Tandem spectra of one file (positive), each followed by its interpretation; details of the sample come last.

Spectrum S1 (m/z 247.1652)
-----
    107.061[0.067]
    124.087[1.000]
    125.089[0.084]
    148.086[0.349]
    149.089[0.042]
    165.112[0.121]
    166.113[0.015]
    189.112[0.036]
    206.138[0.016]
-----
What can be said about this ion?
Ion formula probably C12H19N6+. Confidence 0.74. Observed at 14.3 min.
Annotated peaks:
  m/z 107.061 C6H7N2+
  m/z 124.087 C6H10N3+
  m/z 148.086 C8H10N3+ (loss of C4H9N3)
  m/z 165.112 C8H13N4+ (loss of C4H6N2)

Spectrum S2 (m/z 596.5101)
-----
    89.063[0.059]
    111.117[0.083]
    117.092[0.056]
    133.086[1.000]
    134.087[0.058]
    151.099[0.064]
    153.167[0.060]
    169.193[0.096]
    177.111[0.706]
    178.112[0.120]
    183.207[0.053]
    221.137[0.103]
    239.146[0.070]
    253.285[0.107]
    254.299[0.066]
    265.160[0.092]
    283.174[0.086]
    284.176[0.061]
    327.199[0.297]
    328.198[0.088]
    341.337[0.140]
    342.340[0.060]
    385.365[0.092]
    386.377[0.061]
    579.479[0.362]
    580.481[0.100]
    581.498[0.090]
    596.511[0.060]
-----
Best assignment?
[M+NH4]+ of C32H66O8; a weak lead is CCCCCCCCCCCCCCCCCCOCCOCCOCCOCCOCCOCCOCCO or something close to it. Likely class: Organooxygen compounds. Confidence 0.51. Observed at 11.4 min.
Annotated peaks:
  m/z 111.117 C8H15+
  m/z 117.092 C6H13O2+
  m/z 169.193 C12H25+
  m/z 283.174 C12H27O7+
  m/z 328.198 C13H30NO8+
  m/z 579.479 C32H67O8+ (loss of NH3)
  m/z 596.511 C32H70NO8+ precursor
Structure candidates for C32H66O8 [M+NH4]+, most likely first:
  0.51 CCCCCCCCCCCCCCCCCCOCCOCCOCCOCCOCCOCCOCCO
  0.49 not listed

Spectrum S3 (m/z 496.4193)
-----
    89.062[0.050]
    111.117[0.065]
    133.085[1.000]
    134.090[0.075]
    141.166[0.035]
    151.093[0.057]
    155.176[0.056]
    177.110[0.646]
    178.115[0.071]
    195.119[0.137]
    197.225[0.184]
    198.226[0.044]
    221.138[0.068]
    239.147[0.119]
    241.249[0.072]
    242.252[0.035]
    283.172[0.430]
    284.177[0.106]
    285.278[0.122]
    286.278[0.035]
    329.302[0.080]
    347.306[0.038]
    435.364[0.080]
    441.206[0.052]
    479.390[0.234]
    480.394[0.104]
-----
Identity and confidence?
Likely formula C26H54O7 ([M+NH4]+, ion C26H58NO7+). Likely class: Organooxygen compounds. This scan alone may not settle the call. Confidence 0.89. Observed at 9.7 min.
Annotated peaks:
  m/z 111.117 C8H15+
  m/z 197.225 C14H29+
  m/z 239.147 C10H23O6+
  m/z 283.172 C12H27O7+
  m/z 435.364 C24H51O6+ (loss of C2H7NO)
  m/z 479.390 C26H55O7+ (loss of NH3)
Structure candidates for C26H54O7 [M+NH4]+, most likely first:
  0.35 3,6,9,12,15,18-Hexaoxadotriacontan-1-ol, CCCCCCCCCCCCCCOCCOCCOCCOCCOCCOCCO
  0.06 CCCCCCCCCCCCC(C)OCCOCCOCCOCCOCCOCCO (in silico)
  0.59 not listed

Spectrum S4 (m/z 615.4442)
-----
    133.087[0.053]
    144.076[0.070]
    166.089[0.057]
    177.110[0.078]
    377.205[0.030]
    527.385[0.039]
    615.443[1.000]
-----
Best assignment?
The ion is C32H64NaO9+. This ion alone may not settle the call. Observed at 10.9 min.

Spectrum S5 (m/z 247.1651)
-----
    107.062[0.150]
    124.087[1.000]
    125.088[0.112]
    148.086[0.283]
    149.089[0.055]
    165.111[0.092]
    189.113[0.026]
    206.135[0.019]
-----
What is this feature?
Ion formula probably C12H19N6+. Confidence 0.74. Observed at 14.3 min.
Annotated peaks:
  m/z 107.062 C6H7N2+
  m/z 124.087 C6H10N3+
  m/z 148.086 C8H10N3+ (loss of C4H9N3)
  m/z 165.111 C8H13N4+ (loss of C4H6N2)

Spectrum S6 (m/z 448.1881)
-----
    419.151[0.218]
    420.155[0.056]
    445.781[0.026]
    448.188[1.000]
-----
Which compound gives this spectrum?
[M+H]+ of C30H25NO3; best candidate, uncertain: CCN(c1ccc(C)cc1)c1ccc2c(c1)Oc1ccc(C)cc1C21OC(=O)c2ccccc21. Confidence 0.69. Observed at 9.8 min.
Structure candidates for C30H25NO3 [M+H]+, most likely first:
  0.69 CCN(c1ccc(C)cc1)c1ccc2c(c1)Oc1ccc(C)cc1C21OC(=O)c2ccccc21
  0.31 not listed

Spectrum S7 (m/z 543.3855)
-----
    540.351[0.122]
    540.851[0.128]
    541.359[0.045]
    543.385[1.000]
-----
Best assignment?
The ion is C28H56NaO8+. This ion alone may not settle the call. Observed at 10.1 min.

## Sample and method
Source given for the study: Homo sapiens
Acquired on: maXis
Health: no asthma
Material: child mattress dust
Project: Mattress Dust
